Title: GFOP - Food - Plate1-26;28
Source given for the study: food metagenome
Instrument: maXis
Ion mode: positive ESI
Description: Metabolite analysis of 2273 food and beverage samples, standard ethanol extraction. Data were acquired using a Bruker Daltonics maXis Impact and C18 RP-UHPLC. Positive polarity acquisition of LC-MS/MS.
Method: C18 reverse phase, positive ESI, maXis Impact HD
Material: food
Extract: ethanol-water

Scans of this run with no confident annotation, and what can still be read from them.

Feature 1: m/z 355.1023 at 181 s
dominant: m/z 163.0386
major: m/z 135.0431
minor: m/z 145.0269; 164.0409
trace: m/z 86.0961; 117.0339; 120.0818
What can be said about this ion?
Tentatively Scopolin, COc1cc2ccc(=O)oc2cc1OC1OC(CO)C(O)C(O)C1O or a related isomer (C16H18O9, [M+H]+). Class: Coumarins and derivatives. This scan alone may not settle the call. (p = 0.59).
Structure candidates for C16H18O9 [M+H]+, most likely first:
- Scopolin, COc1cc2ccc(=O)oc2cc1OC1OC(CO)C(O)C(O)C1O, p=59%
- Magnolioside, COc1cc2oc(=O)ccc2cc1OC1OC(CO)C(O)C(O)C1O, p=4%
- none of these, p=37%
Peak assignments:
- 163.0386 C9H7O3+
- 135.0431 C8H7O2+

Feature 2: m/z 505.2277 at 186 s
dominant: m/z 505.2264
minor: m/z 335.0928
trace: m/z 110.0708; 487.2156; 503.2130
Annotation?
C21H38NaO12+; most likely C21H38O12 as [M+Na]+. No structure assigned. This scan alone may not settle the call. (p = 0.82).
Peak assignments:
- 505.2264 C21H38NaO12+ (precursor)
- 487.2156 C21H36NaO11+
- 335.0928 C11H20NaO10+

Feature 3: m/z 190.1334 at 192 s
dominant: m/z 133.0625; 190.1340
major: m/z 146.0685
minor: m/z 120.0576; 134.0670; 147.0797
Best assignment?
Formula candidates: C11H16N3+, score 0.16. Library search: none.

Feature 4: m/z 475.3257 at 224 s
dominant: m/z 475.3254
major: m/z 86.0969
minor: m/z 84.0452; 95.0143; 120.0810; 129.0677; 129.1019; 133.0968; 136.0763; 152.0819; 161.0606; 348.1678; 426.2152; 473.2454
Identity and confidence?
Tentatively O=C1CCCCCNC(=O)CCCCCNC(=O)CCCCCNC(=O)CCCCCN1 (C24H44N4O4, [M+Na]+). This ion alone may not settle the call. (p = 0.60).
Peak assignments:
- 475.3254 C24H44N4NaO4+ (precursor)
- 152.0819 C7H10N3O+
- 136.0763 C8H10NO+
- 133.0968 C5H13N2O2+
- 129.1019 C6H13N2O+
- 120.0810 C8H10N+
- 86.0969 C5H12N+

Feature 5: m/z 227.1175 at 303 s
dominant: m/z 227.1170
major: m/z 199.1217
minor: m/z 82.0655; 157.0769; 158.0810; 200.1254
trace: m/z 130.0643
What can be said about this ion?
Mass differences fit CO to 199.1217. Formula candidates: C14H15N2O+, score 0.66. If right, neutral C14H14N2O, [M+H]+. Under C14H15N2O+: fragments: 199.1217 C13H15N2+, 130.0643 C9H8N+, 82.0655 C5H8N+. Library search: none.

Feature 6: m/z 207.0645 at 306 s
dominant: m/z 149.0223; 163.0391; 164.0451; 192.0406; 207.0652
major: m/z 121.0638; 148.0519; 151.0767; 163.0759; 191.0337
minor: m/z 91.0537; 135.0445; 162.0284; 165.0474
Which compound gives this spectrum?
Likely Citropten, COc1cc(OC)c2ccc(=O)oc2c1 (C11H10O4, [M+H]+). Class: Coumarins and derivatives. (p = 0.81).
Structure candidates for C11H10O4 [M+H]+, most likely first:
- Citropten, COc1cc(OC)c2ccc(=O)oc2c1, p=81%
- none of these, p=19%
Peak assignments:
- 207.0652 C11H11O4+ (precursor)
- 192.0406 C10H8O4+•
- 191.0337 C10H7O4+
- 163.0759 C10H11O2+
- 163.0391 C9H7O3+
- 149.0223 C8H5O3+
- 148.0519 C9H8O2+•
- 135.0445 C8H7O2+
- 121.0638 C8H9O+
- 91.0537 C7H7+

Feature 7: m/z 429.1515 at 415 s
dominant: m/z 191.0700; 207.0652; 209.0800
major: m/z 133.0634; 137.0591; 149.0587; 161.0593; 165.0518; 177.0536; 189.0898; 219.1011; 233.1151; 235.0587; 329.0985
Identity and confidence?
Tentatively CC=C(C)C(=O)OC(c1cc(OC)c2c(c1)OCO2)C(C)OC(=O)C1(C)OC1C or a related isomer (C21H26O8, [M+Na]+). Class: Benzodioxoles. (p = 0.51).
Structure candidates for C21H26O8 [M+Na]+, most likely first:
- CC=C(C)C(=O)OC(c1cc(OC)c2c(c1)OCO2)C(C)OC(=O)C1(C)OC1C, p=19%
- COc1cc(C(OC(=O)C=C(C)C)C(C)OC(=O)C2(C)OC2C)cc2c1OCO2, p=14%
- none of these, p=67%
Peak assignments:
- 329.0985 C16H18NaO6+
- 235.0587 C12H11O5+
- 233.1151 C12H18NaO3+
- 219.1011 C13H15O3+
- 209.0800 C11H13O4+
- 207.0652 C11H11O4+
- 191.0700 C11H11O3+
- 189.0898 C12H13O2+
- 177.0536 C10H9O3+
- 165.0518 C7H10NaO3+
- 161.0593 C10H9O2+
- 149.0587 C9H9O2+
- 137.0591 C8H9O2+

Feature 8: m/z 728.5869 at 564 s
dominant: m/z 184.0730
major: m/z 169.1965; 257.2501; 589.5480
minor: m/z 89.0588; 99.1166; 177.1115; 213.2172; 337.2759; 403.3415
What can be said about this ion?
Fragments with one fitting formula: 99.1166 C7H15+, 89.0588 C4H9O2+. Formula: undetermined. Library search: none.

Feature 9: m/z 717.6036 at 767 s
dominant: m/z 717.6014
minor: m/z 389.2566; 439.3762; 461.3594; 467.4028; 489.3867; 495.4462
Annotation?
Best ion formula, uncertain: C43H82NaO6+. This scan alone may not settle the call.
